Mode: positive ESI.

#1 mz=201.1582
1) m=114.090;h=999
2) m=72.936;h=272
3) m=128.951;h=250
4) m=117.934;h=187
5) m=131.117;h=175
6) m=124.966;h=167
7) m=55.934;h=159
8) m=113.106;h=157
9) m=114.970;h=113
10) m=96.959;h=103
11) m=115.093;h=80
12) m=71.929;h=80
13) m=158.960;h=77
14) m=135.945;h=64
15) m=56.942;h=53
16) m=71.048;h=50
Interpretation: Best ion formula, uncertain: C10H21N2O2+. RT = 242 s.
Structure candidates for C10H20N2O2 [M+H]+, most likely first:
  0.11 N-[2-(butanoylamino)ethyl]butanamide, CCCC(=O)NCCNC(=O)CCC
  0.89 something else
Annotated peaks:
  131.117 = C6H15N2O+
  114.090 = C6H12NO+
  113.106 = C6H13N2+

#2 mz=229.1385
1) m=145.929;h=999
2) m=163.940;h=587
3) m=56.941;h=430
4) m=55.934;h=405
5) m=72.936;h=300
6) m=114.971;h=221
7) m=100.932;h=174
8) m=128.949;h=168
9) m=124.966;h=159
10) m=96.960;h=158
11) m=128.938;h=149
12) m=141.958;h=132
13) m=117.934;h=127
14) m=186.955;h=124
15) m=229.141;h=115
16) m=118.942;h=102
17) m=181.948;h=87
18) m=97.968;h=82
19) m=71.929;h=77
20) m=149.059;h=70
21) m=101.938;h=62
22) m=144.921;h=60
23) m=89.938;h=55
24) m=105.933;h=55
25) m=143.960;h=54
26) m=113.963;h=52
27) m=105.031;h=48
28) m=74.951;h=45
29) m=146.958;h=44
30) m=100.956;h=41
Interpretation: Reads as inorganic or metal-containing ion. RT = 307 s

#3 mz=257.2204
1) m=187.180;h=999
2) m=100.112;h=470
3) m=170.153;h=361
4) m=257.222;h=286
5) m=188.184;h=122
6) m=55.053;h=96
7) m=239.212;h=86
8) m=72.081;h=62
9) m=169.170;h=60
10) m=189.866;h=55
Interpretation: C14H29N2O2+; most likely C14H28N2O2 as [M+H]+. No structure assigned. RT = 308 s.
Structure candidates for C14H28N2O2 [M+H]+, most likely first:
  0.30 N-[6-(butanoylamino)hexyl]butanamide, CCCC(=O)NCCCCCCNC(=O)CCC
  0.70 something else
Annotated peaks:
  257.222 = C14H29N2O2+ (precursor)
  187.180 = C10H23N2O+
  170.153 = C10H20NO+
  169.170 = C10H21N2+
  100.112 = C6H14N+
  72.081 = C4H10N+
  55.053 = C4H7+

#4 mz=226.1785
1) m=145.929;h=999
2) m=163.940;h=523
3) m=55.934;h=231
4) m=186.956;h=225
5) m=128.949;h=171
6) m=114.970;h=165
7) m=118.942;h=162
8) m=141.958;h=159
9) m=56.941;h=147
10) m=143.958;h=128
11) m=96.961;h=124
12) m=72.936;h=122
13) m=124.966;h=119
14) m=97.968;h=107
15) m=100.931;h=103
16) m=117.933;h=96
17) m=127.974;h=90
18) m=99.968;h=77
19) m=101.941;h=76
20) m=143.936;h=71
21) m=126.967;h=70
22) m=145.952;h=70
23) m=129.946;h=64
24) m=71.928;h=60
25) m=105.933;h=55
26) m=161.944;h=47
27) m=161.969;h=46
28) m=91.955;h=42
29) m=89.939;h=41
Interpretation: Reads as inorganic or metal-containing ion. RT = 359 s

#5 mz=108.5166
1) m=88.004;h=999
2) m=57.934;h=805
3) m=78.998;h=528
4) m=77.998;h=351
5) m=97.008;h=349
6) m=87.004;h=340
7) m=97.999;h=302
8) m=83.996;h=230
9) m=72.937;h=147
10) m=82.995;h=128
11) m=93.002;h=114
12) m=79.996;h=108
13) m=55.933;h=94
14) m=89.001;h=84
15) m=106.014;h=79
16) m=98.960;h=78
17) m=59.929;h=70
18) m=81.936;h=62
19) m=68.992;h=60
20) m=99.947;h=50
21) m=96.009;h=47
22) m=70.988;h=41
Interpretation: Reads as inorganic or metal-containing ion. A better scan would help confirm this. RT = 385 s

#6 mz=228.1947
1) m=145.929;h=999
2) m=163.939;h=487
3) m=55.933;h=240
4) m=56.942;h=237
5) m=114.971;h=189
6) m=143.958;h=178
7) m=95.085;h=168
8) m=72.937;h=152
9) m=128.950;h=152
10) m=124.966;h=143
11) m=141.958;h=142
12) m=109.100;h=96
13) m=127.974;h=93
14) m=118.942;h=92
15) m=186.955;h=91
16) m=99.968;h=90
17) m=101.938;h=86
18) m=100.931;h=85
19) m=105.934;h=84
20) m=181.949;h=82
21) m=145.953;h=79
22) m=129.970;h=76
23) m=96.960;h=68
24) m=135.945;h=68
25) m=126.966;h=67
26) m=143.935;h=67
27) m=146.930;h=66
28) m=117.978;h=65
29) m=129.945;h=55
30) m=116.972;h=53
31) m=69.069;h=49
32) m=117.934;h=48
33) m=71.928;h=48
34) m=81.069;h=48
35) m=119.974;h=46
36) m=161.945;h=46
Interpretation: Reads as inorganic or metal-containing ion. RT = 388 s

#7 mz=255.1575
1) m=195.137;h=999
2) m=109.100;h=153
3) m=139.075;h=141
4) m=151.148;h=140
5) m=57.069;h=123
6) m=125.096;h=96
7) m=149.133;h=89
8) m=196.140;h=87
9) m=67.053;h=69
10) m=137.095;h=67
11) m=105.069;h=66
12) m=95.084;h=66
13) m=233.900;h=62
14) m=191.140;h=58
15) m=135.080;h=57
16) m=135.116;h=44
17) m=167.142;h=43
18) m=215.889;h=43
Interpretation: C14H23O4+; most likely C14H22O4 as [M+H]+. No structure assigned. RT = 396 s.
Annotated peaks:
  195.137 = C12H19O2+
  167.142 = C11H19O+
  139.075 = C8H11O2+
  137.095 = C9H13O+
  135.116 = C10H15+
  135.080 = C9H11O+
  125.096 = C8H13O+
  109.100 = C8H13+
  105.069 = C8H9+
  95.084 = C7H11+
  67.053 = C5H7+
  57.069 = C4H9+

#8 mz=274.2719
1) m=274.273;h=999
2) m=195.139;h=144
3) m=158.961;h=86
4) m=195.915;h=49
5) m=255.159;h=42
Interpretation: Ion formula C16H36NO2+; adduct and structure open. RT = 399 s

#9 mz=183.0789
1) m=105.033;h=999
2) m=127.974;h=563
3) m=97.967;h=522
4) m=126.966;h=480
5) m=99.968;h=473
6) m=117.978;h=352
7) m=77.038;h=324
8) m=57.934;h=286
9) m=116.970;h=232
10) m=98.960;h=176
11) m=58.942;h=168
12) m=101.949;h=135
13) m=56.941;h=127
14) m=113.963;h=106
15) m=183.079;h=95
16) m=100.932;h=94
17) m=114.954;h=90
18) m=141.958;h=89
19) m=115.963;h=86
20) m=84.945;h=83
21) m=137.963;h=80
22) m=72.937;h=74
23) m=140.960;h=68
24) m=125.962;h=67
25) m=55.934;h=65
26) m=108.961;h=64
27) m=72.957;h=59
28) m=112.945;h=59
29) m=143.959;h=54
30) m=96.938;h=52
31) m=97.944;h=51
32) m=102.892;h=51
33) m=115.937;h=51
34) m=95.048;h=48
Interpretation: Likely Benzophenone, O=C(c1ccccc1)c1ccccc1 (C13H10O, [M+H]+). Much of the strong signal is not assigned to this ion. RT = 431 s

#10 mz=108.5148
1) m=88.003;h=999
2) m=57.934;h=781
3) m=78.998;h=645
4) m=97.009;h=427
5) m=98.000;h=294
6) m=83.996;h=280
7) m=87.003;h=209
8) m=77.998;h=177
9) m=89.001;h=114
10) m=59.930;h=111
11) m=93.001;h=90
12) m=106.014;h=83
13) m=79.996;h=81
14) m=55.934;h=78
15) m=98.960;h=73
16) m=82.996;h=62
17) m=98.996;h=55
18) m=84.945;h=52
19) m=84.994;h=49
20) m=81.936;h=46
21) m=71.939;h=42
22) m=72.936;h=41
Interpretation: Reads as inorganic or metal-containing ion. A better scan would help confirm this. RT = 431 s

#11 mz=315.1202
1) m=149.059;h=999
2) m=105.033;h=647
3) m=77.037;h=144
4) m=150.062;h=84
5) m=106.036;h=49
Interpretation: Likely Diethylene glycol dibenzoate, O=C(OCCOCCOC(=O)c1ccccc1)c1ccccc1 or a close isomer (C18H18O5, [M+H]+). RT = 457 s.
Structure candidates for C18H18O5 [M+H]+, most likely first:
  0.42 Diethylene glycol dibenzoate, O=C(OCCOCCOC(=O)c1ccccc1)c1ccccc1
  0.58 something else
Annotated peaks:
  149.059 = C9H9O2+
  105.033 = C7H5O+
  77.037 = C6H5+

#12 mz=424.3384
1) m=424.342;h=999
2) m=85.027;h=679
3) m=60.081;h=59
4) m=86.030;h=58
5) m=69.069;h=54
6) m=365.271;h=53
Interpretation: Candidate ion formulas, none certain: C25H46NO4+ (score 0.78, explains 73%). If C25H46NO4+: assigned ions: 85.027 C4H5O2+, 69.069 C5H9+, 60.081 C3H10N+. RT = 482 s

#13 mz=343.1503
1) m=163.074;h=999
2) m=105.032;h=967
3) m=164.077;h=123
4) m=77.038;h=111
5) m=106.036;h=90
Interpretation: Likely Di(propylene glycol) dibenzoate, CC(COCC(C)OC(=O)c1ccccc1)OC(=O)c1ccccc1 or a close isomer (C20H22O5, [M+H]+). RT = 508 s.
Structure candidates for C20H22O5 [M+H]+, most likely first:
  0.30 Di(propylene glycol) dibenzoate, CC(COCC(C)OC(=O)c1ccccc1)OC(=O)c1ccccc1
  0.11 2-(2-benzoyloxypropoxy)propyl benzoate, CC(COC(=O)c1ccccc1)OCC(C)OC(=O)c1ccccc1
  0.10 3-(3-benzoyloxypropoxy)propyl benzoate, O=C(OCCCOCCCOC(=O)c1ccccc1)c1ccccc1
  0.09 2-(1-benzoyloxypropan-2-yloxy)propyl benzoate, CC(COC(=O)c1ccccc1)OC(C)COC(=O)c1ccccc1
  0.40 something else
Annotated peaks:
  163.074 = C10H11O2+
  105.032 = C7H5O+
  77.038 = C6H5+

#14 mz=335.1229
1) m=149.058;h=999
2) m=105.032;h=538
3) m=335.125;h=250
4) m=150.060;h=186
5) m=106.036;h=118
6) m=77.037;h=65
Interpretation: C19H20NaO4+; most likely C19H20O4 as [M+Na]+. No structure assigned. This ion alone may not settle the call. RT = 520 s.
Annotated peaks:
  335.125 = C19H20NaO4+ (precursor)
  149.058 = C9H9O2+
  105.032 = C7H5O+
  77.037 = C6H5+

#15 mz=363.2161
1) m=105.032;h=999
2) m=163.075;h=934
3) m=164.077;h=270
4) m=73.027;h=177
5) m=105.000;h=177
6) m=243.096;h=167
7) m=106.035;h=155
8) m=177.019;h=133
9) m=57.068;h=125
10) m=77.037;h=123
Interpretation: Candidate ion formulas, none certain: C18H35O5S+ (score 0.11, explains 68%). RT = 529 s

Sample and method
Species: Mus musculus
Acquired on: impact II
Method: reversed-phase C18, positive mode, Impact II QTOF
Material: erythrocytes
Study: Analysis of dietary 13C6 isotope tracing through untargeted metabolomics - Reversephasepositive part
Keywords: Kidney
